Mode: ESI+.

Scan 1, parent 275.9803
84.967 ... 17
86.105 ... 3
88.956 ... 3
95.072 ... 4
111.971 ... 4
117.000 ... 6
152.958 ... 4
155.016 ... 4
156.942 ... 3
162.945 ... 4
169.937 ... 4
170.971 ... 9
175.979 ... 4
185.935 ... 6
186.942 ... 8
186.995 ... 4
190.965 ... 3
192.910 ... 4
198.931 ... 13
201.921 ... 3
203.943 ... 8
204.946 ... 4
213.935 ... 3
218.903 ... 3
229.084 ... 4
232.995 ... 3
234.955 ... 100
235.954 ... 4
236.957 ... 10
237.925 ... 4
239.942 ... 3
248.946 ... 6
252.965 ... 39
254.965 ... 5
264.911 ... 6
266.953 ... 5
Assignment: Likely inorganic or metal-containing ion. A better scan would help confirm this. Retention time: 0.9 min.

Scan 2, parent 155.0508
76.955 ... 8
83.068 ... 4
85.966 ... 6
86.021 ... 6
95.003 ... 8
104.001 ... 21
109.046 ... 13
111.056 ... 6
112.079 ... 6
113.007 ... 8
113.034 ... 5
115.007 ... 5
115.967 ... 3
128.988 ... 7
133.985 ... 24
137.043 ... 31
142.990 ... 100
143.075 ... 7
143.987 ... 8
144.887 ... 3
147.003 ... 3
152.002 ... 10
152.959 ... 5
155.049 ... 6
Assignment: Precursor loses CH2O2 to 109.046. Retention time: 0.8 min.

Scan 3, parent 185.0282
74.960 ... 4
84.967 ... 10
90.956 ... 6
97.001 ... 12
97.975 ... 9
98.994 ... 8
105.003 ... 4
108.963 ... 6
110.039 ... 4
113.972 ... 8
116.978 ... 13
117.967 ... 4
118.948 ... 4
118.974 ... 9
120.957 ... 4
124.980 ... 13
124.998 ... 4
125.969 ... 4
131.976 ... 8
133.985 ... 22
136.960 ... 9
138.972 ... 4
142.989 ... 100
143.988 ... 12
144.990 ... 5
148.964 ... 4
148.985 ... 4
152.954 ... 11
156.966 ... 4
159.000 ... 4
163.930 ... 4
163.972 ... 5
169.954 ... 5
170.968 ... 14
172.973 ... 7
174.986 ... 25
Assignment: Likely inorganic or metal-containing ion. Retention time: 0.9 min.

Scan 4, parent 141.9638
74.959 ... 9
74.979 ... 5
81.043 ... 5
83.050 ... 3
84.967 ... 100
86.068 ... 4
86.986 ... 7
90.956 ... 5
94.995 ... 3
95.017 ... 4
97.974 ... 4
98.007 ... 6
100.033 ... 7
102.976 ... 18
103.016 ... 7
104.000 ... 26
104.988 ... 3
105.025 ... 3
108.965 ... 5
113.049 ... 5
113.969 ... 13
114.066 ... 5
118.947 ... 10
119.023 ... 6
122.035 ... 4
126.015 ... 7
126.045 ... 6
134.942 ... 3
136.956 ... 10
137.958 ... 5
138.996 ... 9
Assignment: Likely inorganic or metal-containing ion. A better scan would help confirm this. Retention time: 0.7 min.

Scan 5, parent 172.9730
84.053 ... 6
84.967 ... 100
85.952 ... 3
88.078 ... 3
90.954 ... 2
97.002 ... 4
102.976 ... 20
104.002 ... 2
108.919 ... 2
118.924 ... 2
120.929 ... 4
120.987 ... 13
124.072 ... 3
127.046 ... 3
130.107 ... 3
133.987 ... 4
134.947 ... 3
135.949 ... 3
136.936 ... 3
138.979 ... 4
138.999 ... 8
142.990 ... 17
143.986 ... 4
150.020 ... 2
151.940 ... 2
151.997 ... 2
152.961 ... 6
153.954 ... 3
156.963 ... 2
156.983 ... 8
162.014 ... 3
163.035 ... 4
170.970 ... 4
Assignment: Likely inorganic or metal-containing ion. Retention time: 0.8 min.

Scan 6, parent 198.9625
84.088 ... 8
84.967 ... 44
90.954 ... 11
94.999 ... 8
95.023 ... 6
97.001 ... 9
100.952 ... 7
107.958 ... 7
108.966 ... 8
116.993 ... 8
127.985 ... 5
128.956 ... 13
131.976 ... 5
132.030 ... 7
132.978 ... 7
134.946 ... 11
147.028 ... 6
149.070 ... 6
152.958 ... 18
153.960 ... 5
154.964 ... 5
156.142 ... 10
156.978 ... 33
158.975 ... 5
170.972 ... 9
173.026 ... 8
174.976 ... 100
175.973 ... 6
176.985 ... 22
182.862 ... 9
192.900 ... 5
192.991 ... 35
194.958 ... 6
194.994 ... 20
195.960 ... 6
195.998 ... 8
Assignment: Precursor loses CH2O2 to 152.958, CH2O2 + H2O to 134.946. Retention time: 0.8 min.

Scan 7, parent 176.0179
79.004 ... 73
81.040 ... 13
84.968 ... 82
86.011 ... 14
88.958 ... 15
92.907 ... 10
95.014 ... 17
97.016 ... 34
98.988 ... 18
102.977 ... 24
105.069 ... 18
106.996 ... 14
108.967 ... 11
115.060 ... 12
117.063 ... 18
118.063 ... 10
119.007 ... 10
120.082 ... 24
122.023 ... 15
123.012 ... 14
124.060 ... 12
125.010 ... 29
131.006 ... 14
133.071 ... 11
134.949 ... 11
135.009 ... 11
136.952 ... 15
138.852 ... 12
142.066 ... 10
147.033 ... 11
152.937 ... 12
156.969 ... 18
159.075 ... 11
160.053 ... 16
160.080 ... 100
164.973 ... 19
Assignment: No annotation. Retention time: 0.7 min.

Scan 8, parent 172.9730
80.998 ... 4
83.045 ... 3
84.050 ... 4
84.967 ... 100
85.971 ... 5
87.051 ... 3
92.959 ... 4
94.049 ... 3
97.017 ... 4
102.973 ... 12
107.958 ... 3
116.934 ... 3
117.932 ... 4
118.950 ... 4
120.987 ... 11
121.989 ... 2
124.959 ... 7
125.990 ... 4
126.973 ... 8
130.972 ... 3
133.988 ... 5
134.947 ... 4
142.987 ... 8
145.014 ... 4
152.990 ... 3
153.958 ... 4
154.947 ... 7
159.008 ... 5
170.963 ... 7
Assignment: Likely inorganic or metal-containing ion. Retention time: 0.8 min.

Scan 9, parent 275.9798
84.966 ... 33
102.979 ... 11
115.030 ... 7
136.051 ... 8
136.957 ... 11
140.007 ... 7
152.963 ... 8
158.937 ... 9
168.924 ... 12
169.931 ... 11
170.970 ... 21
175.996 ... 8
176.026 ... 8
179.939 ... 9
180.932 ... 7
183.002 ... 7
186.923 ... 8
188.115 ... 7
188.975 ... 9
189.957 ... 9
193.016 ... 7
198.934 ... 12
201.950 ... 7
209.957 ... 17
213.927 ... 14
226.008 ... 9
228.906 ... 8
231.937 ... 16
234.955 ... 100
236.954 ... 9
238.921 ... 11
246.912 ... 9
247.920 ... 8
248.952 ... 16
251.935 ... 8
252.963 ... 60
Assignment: Likely inorganic or metal-containing ion. A better scan would help confirm this. Retention time: 0.7 min.

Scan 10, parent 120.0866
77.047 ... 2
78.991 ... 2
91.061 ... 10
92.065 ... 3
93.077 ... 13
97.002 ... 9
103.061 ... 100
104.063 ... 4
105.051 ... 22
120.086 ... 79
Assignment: Precursor loses NH3 to 103.061, HCN to 93.077. Retention time: 0.8 min.

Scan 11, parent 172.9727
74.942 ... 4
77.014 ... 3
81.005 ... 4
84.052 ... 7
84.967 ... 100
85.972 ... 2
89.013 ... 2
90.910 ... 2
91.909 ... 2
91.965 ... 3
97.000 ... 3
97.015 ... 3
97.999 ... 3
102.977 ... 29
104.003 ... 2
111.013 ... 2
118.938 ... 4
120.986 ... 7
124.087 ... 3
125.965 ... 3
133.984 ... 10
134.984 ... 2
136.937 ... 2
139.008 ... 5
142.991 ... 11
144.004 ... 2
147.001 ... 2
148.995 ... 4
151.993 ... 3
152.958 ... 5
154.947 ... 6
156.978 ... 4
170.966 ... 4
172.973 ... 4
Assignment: Likely inorganic or metal-containing ion. Retention time: 0.7 min.

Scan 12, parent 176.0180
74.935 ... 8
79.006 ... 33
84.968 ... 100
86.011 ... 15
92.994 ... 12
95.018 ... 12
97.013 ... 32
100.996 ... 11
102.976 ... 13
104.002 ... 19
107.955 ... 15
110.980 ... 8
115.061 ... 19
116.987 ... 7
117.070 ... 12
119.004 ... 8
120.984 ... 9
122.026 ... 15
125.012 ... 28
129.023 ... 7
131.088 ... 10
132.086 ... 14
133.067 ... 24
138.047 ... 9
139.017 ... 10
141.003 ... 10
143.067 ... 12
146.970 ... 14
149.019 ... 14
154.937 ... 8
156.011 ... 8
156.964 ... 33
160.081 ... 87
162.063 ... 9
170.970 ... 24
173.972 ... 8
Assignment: Precursor loses C5H8 to 107.955. Retention time: 0.6 min.

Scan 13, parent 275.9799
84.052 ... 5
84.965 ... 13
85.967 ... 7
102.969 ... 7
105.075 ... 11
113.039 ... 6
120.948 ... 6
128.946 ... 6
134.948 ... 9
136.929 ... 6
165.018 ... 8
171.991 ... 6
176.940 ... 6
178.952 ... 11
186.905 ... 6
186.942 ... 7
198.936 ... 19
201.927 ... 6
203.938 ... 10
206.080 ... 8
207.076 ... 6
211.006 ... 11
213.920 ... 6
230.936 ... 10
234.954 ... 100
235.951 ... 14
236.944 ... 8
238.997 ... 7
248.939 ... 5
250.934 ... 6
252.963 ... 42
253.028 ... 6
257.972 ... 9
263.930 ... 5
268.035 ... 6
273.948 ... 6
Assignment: Likely inorganic or metal-containing ion. A better scan would help confirm this. Retention time: 0.8 min.

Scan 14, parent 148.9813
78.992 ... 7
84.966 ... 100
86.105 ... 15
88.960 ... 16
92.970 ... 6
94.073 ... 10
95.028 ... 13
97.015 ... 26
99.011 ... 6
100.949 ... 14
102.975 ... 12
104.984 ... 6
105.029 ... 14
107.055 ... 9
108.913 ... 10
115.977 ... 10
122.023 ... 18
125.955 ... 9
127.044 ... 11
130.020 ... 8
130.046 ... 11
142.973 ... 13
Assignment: Precursor loses C2H4O2 to 88.960, CH2O2 + H2O to 84.966. Retention time: 0.7 min.

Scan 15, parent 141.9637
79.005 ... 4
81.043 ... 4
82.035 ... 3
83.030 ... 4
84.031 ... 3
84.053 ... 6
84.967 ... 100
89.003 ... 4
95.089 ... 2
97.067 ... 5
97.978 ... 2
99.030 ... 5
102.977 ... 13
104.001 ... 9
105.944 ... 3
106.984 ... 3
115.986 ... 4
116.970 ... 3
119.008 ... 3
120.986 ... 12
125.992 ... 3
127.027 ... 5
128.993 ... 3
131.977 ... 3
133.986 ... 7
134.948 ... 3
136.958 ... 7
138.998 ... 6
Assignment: Likely inorganic or metal-containing ion. Retention time: 0.7 min.

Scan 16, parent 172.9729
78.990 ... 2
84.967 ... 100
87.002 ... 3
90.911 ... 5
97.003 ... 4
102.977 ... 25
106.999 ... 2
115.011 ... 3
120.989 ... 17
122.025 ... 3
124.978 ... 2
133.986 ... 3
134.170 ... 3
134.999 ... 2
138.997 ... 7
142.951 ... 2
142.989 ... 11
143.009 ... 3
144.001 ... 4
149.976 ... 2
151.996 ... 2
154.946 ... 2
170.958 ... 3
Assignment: Likely inorganic or metal-containing ion. Retention time: 0.8 min.

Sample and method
Mass spectrometer: impact
Run type: pooled QC
Method: aqueous extract, LC-MS positive
Study: Leishmania major ear infection Apr 2017
